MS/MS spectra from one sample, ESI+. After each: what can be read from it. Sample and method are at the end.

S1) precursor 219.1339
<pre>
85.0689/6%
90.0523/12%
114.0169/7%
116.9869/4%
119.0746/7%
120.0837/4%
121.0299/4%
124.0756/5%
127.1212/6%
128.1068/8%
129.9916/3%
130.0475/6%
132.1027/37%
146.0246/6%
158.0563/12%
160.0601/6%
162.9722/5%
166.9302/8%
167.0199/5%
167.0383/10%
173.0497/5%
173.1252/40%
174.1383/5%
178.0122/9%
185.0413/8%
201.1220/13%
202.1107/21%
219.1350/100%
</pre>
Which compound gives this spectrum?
Likely formula C9H18N2O4 ([M+H]+, ion C9H19N2O4+). RT = 83 s

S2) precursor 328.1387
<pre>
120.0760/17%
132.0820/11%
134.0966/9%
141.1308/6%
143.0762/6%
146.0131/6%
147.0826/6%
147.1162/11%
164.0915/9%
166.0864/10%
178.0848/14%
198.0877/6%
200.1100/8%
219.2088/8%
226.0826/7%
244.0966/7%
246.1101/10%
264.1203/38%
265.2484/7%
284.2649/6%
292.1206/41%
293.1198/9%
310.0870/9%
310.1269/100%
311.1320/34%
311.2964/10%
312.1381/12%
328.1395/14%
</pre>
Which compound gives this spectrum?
Likely formula C15H21NO7 ([M+H]+, ion C15H22NO7+). RT = 84 s

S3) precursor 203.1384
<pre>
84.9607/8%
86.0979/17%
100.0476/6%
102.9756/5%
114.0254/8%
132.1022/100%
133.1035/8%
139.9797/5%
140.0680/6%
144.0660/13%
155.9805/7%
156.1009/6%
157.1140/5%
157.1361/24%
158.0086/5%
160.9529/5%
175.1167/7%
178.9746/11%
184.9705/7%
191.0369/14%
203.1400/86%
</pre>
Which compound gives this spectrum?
[M+H]+ of C9H18N2O3; a weak lead is Ala-Leu, CC(C)CC(NC(=O)C(C)N)C(=O)O or something close to it. Likely class: Carboxylic acids and derivatives. RT = 84 s.
Peak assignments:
132.1022 C6H14NO2+ loss of C3H5NO
144.0660 C6H10NO3+ loss of C3H9N
203.1400 C9H19N2O3+ precursor
Chance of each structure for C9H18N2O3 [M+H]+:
Ala-Leu, CC(C)CC(NC(=O)C(C)N)C(=O)O, p=0.58
Ala-Ile, CCC(C)C(NC(=O)C(C)N)C(=O)O, p=0.31
none of these, p=0.11

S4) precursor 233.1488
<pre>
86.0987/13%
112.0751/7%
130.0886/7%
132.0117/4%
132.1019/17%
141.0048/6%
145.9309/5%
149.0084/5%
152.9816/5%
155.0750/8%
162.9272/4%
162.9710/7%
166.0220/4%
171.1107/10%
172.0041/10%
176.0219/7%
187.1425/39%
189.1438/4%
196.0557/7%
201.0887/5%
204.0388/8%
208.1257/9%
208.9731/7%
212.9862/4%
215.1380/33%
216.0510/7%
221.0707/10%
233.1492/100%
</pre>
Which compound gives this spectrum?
Likely formula C10H20N2O4 ([M+H]+, ion C10H21N2O4+). RT = 85 s

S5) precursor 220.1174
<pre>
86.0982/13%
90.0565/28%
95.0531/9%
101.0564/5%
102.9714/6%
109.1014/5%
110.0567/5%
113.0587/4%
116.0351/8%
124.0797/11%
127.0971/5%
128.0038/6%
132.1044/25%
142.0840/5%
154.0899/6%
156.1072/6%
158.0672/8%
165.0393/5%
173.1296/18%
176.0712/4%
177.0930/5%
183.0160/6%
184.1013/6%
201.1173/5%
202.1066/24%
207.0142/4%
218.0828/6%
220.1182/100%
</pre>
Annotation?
Composition C9H18NO5+; not identified further. RT = 86 s

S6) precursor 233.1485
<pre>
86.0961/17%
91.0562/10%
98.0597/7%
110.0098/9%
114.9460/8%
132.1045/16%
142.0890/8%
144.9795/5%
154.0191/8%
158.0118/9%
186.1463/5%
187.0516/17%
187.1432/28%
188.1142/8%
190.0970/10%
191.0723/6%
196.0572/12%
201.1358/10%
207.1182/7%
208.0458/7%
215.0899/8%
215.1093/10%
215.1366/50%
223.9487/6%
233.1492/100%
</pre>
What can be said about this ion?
Composition C10H21N2O4+; not identified further. This scan alone may not settle the call. RT = 86 s

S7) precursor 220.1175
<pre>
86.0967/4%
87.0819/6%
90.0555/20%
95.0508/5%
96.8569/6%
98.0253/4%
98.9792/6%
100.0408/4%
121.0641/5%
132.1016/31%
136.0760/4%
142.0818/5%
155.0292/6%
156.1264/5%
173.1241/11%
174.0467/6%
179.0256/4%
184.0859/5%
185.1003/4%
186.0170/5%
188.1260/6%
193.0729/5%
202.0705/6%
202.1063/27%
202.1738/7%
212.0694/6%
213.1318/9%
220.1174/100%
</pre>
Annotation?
Tentatively pantothenic acid, CC(C)(CO)C(O)C(=O)NCCC(=O)O (C9H17NO5, [M+H]+). RT = 87 s

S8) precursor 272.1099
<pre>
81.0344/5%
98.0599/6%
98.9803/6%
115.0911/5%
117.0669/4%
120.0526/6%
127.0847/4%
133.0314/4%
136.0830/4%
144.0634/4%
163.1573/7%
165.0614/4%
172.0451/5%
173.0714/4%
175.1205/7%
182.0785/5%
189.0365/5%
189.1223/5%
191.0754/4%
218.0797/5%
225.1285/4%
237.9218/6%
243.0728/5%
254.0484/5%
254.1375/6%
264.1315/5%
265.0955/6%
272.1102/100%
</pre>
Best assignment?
Ion formula probably C10H19NNaO6+. This ion alone may not settle the call. RT = 87 s

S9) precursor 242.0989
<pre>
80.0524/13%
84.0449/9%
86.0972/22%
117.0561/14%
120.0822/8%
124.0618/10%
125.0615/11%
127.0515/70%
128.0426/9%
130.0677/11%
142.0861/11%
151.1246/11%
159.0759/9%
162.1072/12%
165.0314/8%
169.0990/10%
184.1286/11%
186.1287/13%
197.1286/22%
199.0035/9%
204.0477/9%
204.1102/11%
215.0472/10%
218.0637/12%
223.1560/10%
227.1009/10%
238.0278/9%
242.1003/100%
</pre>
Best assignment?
Composition C9H17NNaO5+; not identified further. This ion alone may not settle the call. RT = 88 s

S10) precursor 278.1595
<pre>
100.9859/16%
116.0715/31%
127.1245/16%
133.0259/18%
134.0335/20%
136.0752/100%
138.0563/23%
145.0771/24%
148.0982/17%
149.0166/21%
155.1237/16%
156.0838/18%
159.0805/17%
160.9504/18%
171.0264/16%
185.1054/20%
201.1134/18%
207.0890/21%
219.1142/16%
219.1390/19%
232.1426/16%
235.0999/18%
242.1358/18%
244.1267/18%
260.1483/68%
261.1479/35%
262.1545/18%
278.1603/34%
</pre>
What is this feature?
Ion formula probably C12H24NO6+. RT = 88 s

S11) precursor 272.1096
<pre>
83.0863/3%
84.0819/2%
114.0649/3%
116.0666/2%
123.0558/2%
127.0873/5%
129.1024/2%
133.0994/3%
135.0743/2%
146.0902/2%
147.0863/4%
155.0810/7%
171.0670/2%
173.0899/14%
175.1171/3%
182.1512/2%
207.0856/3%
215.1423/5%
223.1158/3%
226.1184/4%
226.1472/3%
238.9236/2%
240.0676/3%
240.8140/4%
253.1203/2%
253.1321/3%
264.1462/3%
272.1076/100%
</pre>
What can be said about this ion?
Low-mass fragments fit 83.0863 C6H11+. No formula scored well. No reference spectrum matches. RT = 88 s

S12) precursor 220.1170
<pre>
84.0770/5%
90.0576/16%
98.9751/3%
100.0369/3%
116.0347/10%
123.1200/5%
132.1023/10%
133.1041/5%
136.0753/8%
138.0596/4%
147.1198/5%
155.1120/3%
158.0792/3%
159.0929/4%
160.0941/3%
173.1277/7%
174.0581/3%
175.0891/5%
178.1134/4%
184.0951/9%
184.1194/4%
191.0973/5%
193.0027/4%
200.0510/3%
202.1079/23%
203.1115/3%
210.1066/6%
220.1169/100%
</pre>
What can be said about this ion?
Ion formula probably C9H18NO5+. RT = 89 s

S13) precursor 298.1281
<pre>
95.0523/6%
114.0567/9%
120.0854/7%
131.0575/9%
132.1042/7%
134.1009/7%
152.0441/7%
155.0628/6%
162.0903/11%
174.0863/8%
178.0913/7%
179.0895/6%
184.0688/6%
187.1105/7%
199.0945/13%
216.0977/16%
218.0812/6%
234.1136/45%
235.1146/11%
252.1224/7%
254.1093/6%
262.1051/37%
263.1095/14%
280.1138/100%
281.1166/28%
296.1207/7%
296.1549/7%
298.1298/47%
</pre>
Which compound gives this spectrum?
Ion formula probably C14H20NO6+. RT = 89 s

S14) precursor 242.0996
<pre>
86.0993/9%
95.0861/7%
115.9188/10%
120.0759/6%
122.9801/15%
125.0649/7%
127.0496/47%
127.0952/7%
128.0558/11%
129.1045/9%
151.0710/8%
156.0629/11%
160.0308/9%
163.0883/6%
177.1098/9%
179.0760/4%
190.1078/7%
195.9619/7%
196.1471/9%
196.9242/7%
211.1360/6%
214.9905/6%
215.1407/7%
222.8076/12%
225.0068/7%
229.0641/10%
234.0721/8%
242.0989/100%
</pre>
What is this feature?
Ion formula probably C9H17NNaO5+. This ion alone may not settle the call. RT = 89 s

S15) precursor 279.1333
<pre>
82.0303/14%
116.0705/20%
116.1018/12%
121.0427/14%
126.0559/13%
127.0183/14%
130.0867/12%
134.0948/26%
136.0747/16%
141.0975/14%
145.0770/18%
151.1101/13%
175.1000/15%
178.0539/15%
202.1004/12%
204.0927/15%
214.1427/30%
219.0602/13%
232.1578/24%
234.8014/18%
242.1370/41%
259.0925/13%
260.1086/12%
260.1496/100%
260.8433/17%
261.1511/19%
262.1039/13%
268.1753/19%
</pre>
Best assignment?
Ion formula probably C14H19N2O4+. This scan alone may not settle the call. Some main peaks are unassigned, so the spectrum may be mixed. RT = 89 s

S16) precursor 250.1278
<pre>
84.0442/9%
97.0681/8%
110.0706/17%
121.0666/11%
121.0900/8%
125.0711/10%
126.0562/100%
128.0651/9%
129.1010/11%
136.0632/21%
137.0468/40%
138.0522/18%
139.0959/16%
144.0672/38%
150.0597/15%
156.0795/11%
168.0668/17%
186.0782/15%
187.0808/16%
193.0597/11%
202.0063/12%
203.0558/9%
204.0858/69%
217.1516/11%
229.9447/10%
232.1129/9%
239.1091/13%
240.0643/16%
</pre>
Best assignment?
Ion formula probably C10H20NO6+. This scan alone may not settle the call. RT = 89 s

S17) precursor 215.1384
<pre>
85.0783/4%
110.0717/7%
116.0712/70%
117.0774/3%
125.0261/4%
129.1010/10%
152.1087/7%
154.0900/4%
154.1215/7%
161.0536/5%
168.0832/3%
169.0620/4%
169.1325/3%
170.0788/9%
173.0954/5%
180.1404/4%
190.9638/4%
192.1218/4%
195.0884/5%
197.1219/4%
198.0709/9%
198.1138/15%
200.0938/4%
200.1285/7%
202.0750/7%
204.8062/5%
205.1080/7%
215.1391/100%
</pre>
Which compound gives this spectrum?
Likely formula C10H18N2O3 ([M+H]+, ion C10H19N2O3+). RT = 90 s

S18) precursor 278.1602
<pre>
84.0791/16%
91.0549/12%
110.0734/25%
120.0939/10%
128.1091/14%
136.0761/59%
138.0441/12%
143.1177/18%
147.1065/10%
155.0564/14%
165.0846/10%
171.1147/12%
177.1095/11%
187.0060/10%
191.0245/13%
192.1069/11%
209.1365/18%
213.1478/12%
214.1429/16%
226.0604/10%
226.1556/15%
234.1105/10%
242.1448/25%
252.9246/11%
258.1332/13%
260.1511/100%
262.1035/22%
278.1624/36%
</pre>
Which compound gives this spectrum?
Ion formula probably C12H24NO6+. This scan alone may not settle the call. RT = 90 s

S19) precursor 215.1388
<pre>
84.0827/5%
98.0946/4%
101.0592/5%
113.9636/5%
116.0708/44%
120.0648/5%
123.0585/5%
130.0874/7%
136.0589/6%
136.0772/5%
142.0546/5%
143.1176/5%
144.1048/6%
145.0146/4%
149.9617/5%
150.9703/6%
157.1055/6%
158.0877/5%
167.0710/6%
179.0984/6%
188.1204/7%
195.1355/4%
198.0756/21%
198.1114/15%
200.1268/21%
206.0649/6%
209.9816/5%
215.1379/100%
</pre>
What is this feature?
Likely formula C10H18N2O3 ([M+H]+, ion C10H19N2O3+). RT = 91 s

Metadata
Sample origin: Mus musculus
Instrument: maXis
Antibiotics: none
Extract: ethanol-water (9:1)
Material: feces
Time: 5 months
Treatment: high-fat diet
Strain: FVB
Method: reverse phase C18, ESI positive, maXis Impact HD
Health: NASH driven HCC, TGFbrko
Data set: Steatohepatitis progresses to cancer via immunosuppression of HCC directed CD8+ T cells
